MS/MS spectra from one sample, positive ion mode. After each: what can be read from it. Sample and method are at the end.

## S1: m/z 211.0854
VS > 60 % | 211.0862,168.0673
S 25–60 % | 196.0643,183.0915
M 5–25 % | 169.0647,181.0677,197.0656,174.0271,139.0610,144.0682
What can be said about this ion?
[M+H]+ of C13H10N2O, probably Pyocyanin, C[n+]1c2ccccc2nc2c([O-])cccc21. Class: Diazanaphthalenes. (p = 0.86). Eluted at 0.9 min.
Possible structures for C13H10N2O [M+H]+ (probability): Pyocyanin, C[n+]1c2ccccc2nc2c([O-])cccc21 (0.86); none of these (0.14)
Peak assignments: 211.0862 = C13H11N2O+ precursor; 183.0915 = C12H11N2+ (CO lost); 169.0647 = C12H9O+ (CH2N2 lost)

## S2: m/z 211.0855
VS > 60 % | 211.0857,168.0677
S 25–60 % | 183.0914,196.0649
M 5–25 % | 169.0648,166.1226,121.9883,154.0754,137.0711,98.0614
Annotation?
Ion C13H11N2O+, likely [M+H]+ of C13H10N2O; structure open. (p = 0.88). Eluted at 1.0 min.
Possible structures (probability): Pyocyanin, C[n+]1c2ccccc2nc2c([O-])cccc21 as [M+H]+ (0.39); 2-Methoxyphenazine, COc1ccc2nc3ccccc3nc2c1 as [M+H]+ (0.05); C[n+]1c2ccccc2nc2cc(O)ccc21 as [M]+ (0.04); none of these (0.52)
Peak assignments: 211.0857 = C13H11N2O+ precursor; 183.0914 = C12H11N2+ (CO lost); 169.0648 = C12H9O+ (CH2N2 lost)

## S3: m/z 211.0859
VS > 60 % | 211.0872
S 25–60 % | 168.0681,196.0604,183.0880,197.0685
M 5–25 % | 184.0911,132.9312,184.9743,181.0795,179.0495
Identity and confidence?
Best ion formula, uncertain: C13H11N2O+. A better scan would help confirm this. Eluted at 1.0 min.

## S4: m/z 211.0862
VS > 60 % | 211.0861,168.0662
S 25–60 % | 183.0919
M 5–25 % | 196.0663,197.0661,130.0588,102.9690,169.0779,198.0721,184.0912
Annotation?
Best ion formula, uncertain: C13H11N2O+. A better scan would help confirm this. (p = 0.67). Eluted at 1.0 min.
Possible structures (probability): Pyocyanin, C[n+]1c2ccccc2nc2c([O-])cccc21 as [M+H]+ (0.48); C[n+]1c2ccccc2nc2cc(O)ccc21 as [M]+ (0.06); none of these (0.46)
Peak assignments: 211.0861 = C13H11N2O+ precursor; 183.0919 = C12H11N2+ (CO lost); 169.0779 = C11H9N2+ (C2H2O lost)

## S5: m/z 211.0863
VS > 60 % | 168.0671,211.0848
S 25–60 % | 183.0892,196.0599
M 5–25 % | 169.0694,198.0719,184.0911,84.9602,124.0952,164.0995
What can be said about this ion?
Best ion formula, uncertain: C13H11N2O+. A better scan would help confirm this. Eluted at 1.2 min.

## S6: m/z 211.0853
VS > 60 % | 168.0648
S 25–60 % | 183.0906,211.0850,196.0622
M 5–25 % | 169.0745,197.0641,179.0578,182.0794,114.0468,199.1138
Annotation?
[M+H]+ of C13H10N2O, probably Pyocyanin, C[n+]1c2ccccc2nc2c([O-])cccc21. Eluted at 1.2 min.

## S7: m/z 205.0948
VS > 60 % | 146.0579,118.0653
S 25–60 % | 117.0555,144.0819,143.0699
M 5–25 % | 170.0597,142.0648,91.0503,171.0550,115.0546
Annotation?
[M+H]+ of C11H12N2O2, probably Tryptophan, NC(Cc1c[nH]c2ccccc12)C(=O)O. Class: Indoles and derivatives. (p = 0.70). Eluted at 1.3 min.
Possible structures for C11H12N2O2 [M+H]+ (probability): Tryptophan, NC(Cc1c[nH]c2ccccc12)C(=O)O (0.70); none of these (0.30)
Peak assignments: 171.0550 = C10H7N2O+ (CH6O lost); 170.0597 = C11H8NO+ (H2O + NH3 lost); 144.0819 = C10H10N+ (CH3NO2 lost); 142.0648 = C10H8N+ (CH5NO2 lost); 118.0653 = C8H8N+ (*c1c[nH]c2ccccc12); 115.0546 = C9H7+ (C2H6N2O2 lost); 91.0503 = C2H7N2O2+

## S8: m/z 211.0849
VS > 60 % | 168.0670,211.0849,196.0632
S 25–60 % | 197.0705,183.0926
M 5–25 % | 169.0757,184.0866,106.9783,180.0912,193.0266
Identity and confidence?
[M+H]+ of C13H10N2O, probably Pyocyanin, C[n+]1c2ccccc2nc2c([O-])cccc21. Class: Diazanaphthalenes. (p = 0.87). Eluted at 1.4 min.
Possible structures for C13H10N2O [M+H]+ (probability): Pyocyanin, C[n+]1c2ccccc2nc2c([O-])cccc21 (0.87); none of these (0.13)
Peak assignments: 211.0849 = C13H11N2O+ precursor; 197.0705 = C12H9N2O+ (CH2 lost); 183.0926 = C12H11N2+ (CO lost); 169.0757 = C11H9N2+ (C2H2O lost)

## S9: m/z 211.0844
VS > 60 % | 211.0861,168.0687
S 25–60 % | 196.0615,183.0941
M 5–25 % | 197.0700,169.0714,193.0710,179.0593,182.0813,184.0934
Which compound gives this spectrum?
[M+H]+ of C13H10N2O, probably Pyocyanin, C[n+]1c2ccccc2nc2c([O-])cccc21. Class: Diazanaphthalenes. (p = 0.88). Eluted at 1.5 min.
Possible structures for C13H10N2O [M+H]+ (probability): Pyocyanin, C[n+]1c2ccccc2nc2c([O-])cccc21 (0.88); none of these (0.12)
Peak assignments: 211.0861 = C13H11N2O+ precursor; 197.0700 = C12H9N2O+ (CH2 lost); 179.0593 = C12H7N2+ (CH4O lost)

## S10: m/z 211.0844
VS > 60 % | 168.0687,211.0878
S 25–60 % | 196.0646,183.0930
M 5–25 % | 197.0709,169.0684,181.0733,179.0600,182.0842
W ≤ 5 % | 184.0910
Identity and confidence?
[M+H]+ of C13H10N2O, probably Pyocyanin, C[n+]1c2ccccc2nc2c([O-])cccc21. Class: Diazanaphthalenes. (p = 0.89). Eluted at 1.7 min.
Possible structures for C13H10N2O [M+H]+ (probability): Pyocyanin, C[n+]1c2ccccc2nc2c([O-])cccc21 (0.89); none of these (0.11)
Peak assignments: 211.0878 = C13H11N2O+ precursor; 183.0930 = C12H11N2+ (CO lost); 179.0600 = C12H7N2+ (CH4O lost)

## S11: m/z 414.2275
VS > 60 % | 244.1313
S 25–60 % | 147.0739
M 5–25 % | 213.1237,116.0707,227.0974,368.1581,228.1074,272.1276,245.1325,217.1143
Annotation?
Best ion formula, uncertain: C24H32NO5+. Another ion of the same compound would help confirm this. (p = 0.51). Eluted at 1.8 min.
Peak assignments: 272.1276 = C16H18NO3+; 244.1313 = C15H18NO2+; 116.0707 = C5H10NO2+

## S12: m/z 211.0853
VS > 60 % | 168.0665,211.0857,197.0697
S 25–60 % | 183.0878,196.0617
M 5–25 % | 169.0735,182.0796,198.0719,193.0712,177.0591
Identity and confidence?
[M+H]+ of C13H10N2O, probably Pyocyanin, C[n+]1c2ccccc2nc2c([O-])cccc21. Class: Diazanaphthalenes. (p = 0.86). Eluted at 1.9 min.
Possible structures for C13H10N2O [M+H]+ (probability): Pyocyanin, C[n+]1c2ccccc2nc2c([O-])cccc21 (0.86); none of these (0.14)
Peak assignments: 211.0857 = C13H11N2O+ precursor; 197.0697 = C12H9N2O+ (CH2 lost)

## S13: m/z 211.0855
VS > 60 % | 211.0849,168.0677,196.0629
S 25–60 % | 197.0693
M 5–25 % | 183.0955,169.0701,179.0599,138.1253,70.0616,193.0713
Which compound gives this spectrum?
[M+H]+ of C13H10N2O, probably Pyocyanin, C[n+]1c2ccccc2nc2c([O-])cccc21. Class: Diazanaphthalenes. (p = 0.86). Eluted at 1.9 min.
Possible structures for C13H10N2O [M+H]+ (probability): Pyocyanin, C[n+]1c2ccccc2nc2c([O-])cccc21 (0.86); none of these (0.14)
Peak assignments: 211.0849 = C13H11N2O+ precursor; 197.0693 = C12H9N2O+ (CH2 lost); 179.0599 = C12H7N2+ (CH4O lost)

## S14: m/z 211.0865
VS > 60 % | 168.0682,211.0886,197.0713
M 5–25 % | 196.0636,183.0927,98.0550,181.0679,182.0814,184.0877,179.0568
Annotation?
Tentatively Pyocyanin, C[n+]1c2ccccc2nc2c([O-])cccc21 (C13H10N2O, [M+H]+). Class: Diazanaphthalenes. (p = 0.60). Eluted at 2.0 min.
Possible structures for C13H10N2O [M+H]+ (probability): Pyocyanin, C[n+]1c2ccccc2nc2c([O-])cccc21 (0.60); none of these (0.40)
Peak assignments: 211.0886 = C13H11N2O+ precursor; 197.0713 = C12H9N2O+ (CH2 lost); 183.0927 = C12H11N2+ (CO lost)

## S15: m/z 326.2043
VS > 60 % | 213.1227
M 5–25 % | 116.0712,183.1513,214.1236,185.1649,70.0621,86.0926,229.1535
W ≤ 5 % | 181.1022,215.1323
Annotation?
Tentatively Ile-Pro-Pro, CCC(C)C(N)C(=O)N1CCCC1C(=O)N1CCCC1C(=O)O or a related isomer (C16H27N3O4, [M+H]+). Class: Polypeptides. (p = 0.51). Eluted at 2.0 min.
Possible structures for C16H27N3O4 [M+H]+ (probability): Ile-Pro-Pro, CCC(C)C(N)C(=O)N1CCCC1C(=O)N1CCCC1C(=O)O (0.37); Leu-Pro-Pro, CC(C)CC(N)C(=O)N1CCCC1C(=O)N1CCCC1C(=O)O (0.30); none of these (0.33)
Peak assignments: 229.1535 = C11H21N2O3+ (C5H7NO lost); 213.1227 = C10H17N2O3+; 185.1649 = C10H21N2O+; 183.1513 = C10H19N2O+; 116.0712 = C5H10NO2+

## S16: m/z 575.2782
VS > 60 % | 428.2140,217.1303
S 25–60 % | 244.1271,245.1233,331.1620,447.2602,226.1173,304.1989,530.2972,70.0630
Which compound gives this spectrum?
Likely NC(=O)CCC(NC(=O)C1CCCN1C(=O)C1CCCN1C(=O)C(N)Cc1ccccc1)C(=O)NC(CO)C(=O)O or a close isomer (C27H38N6O8, [M+H]+). Class: Polypeptides. A better scan would help confirm this. (p = 0.72). Eluted at 2.2 min.
Possible structures for C27H38N6O8 [M+H]+ (probability): NC(=O)CCC(NC(=O)C1CCCN1C(=O)C1CCCN1C(=O)C(N)Cc1ccccc1)C(=O)NC(CO)C(=O)O (0.72); none of these (0.28)
Peak assignments: 245.1233 = C9H17N4O4+; 226.1173 = C10H16N3O3+; 217.1303 = C8H17N4O3+

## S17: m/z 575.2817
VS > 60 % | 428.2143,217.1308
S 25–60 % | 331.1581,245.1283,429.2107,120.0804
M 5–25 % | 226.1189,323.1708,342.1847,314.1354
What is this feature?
Likely NC(=O)CCC(NC(=O)C1CCCN1C(=O)C1CCCN1C(=O)C(N)Cc1ccccc1)C(=O)NC(CO)C(=O)O or a close isomer (C27H38N6O8, [M+H]+). Class: Polypeptides. (p = 0.75). Eluted at 2.2 min.
Possible structures for C27H38N6O8 [M+H]+ (probability): NC(=O)CCC(NC(=O)C1CCCN1C(=O)C1CCCN1C(=O)C(N)Cc1ccccc1)C(=O)NC(CO)C(=O)O (0.75); none of these (0.25)
Peak assignments: 245.1283 = C14H17N2O2+; 226.1189 = C10H16N3O3+; 120.0804 = C8H10N+

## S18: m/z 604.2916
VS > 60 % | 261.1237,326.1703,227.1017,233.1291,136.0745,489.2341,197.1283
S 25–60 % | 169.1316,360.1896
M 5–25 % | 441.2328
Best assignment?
Likely beta-casochemotide-1, CC(C)C(NC(=O)C1CCCN1C(=O)C(N)Cc1ccc(O)cc1)C(=O)NC(CCC(=O)O)C(=O)N1CCCC1C(=O)O or a close isomer (C29H41N5O9, [M+H]+). (p = 0.74). Eluted at 2.2 min.
Possible structures for C29H41N5O9 [M+H]+ (probability): beta-casochemotide-1, CC(C)C(NC(=O)C1CCCN1C(=O)C(N)Cc1ccc(O)cc1)C(=O)NC(CCC(=O)O)C(=O)N1CCCC1C(=O)O (0.74); none of these (0.26)
Peak assignments: 489.2341 = C24H33N4O7+; 261.1237 = C14H17N2O3+; 233.1291 = C13H17N2O2+; 227.1017 = C10H15N2O4+; 197.1283 = C10H17N2O2+; 136.0745 = C8H10NO+

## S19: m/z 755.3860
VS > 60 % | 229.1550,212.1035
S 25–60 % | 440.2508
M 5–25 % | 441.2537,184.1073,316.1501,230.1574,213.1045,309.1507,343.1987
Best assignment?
Ion C33H55N8O12+, likely [M+H]+ of C33H54N8O12; structure open. (p = 0.88). Eluted at 2.5 min.
Peak assignments: 229.1550 = C11H21N2O3+; 212.1035 = C9H14N3O3+; 184.1073 = C8H14N3O2+

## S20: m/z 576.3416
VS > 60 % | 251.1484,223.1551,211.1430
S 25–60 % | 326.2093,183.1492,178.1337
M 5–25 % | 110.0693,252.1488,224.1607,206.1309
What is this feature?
Best ion formula, uncertain: C29H46N5O7+. Another ion of the same compound would help confirm this. (p = 0.88). Eluted at 2.6 min.
Peak assignments: 211.1430 = C11H19N2O2+; 183.1492 = C10H19N2O+; 178.1337 = C10H16N3+; 110.0693 = C5H8N3+

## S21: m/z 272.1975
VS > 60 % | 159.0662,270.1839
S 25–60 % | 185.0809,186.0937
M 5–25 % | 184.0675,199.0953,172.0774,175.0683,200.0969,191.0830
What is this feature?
Reads as magnesium adduct ion (MgC13H27N3Na+). A better scan would help confirm this. (p = 0.65). Eluted at 3.4 min.

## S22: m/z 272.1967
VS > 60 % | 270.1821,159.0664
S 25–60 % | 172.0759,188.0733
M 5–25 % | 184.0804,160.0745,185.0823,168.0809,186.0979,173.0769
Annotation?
Reads as magnesium adduct ion (MgC13H27N3Na+). A better scan would help confirm this. (p = 0.64). Eluted at 3.4 min.

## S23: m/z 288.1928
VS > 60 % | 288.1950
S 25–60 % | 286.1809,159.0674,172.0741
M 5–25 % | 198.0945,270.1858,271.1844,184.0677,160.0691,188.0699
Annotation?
Best ion formula, uncertain: C18H26NO2+. Eluted at 3.6 min.

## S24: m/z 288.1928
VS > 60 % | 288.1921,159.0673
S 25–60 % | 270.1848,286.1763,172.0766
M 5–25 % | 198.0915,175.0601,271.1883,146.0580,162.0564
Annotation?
Best ion formula, uncertain: C18H26NO2+. Eluted at 3.6 min.

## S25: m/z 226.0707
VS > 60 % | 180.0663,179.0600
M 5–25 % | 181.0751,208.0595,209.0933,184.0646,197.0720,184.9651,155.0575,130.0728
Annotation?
[M+H]+ of C13H8N2O2, probably phenazine-1-carboxylic acid, O=C(O)c1cccc2nc3ccccc3nc12. What was isolated is the M+1 isotope of that ion. (p = 0.81). Eluted at 3.7 min.

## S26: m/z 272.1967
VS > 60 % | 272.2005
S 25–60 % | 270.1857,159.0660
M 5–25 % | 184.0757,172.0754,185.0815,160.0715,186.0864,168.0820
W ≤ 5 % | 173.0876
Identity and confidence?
Reads as magnesium adduct ion (MgC13H27N3Na+). A better scan would help confirm this. (p = 0.64). Eluted at 3.7 min.

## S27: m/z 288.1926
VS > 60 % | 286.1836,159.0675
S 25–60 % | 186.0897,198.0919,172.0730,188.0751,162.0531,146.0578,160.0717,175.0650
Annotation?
Best ion formula, uncertain: C18H26NO2+. Eluted at 3.8 min.

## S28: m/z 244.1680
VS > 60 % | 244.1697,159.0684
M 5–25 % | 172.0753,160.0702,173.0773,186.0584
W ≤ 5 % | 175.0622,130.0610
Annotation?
Tentatively HHQ, CCCCCCCc1cc(=O)c2ccccc2[nH]1 (C16H21NO, [M+H]+). A better scan would help confirm this. (p = 0.52). Eluted at 3.9 min.
Possible structures for C16H21NO [M+H]+ (probability): HHQ, CCCCCCCc1cc(=O)c2ccccc2[nH]1 (0.52); none of these (0.48)
Peak assignments: 244.1697 = C16H22NO+ precursor; 172.0753 = C11H10NO+ (C5H12 lost)

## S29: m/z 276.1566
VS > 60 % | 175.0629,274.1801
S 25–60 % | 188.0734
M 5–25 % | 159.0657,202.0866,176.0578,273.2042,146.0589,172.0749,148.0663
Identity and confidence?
The ion is C16H22NO3+. Eluted at 4.0 min.

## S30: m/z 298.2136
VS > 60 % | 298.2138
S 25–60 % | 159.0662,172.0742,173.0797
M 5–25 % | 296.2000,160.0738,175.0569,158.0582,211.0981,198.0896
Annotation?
Ion C20H28NO+, likely [M+H]+ of C20H27NO; structure open. Class: Quinolines and derivatives. (p = 0.89). Eluted at 4.2 min.
Peak assignments: 298.2138 = C20H28NO+ precursor; 198.0896 = C13H12NO+; 172.0742 = C11H10NO+; 160.0738 = C10H10NO+; 158.0582 = C10H8NO+

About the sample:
Source: Pseudomonas aeruginosa
Acquired on: microTOF LC
Sample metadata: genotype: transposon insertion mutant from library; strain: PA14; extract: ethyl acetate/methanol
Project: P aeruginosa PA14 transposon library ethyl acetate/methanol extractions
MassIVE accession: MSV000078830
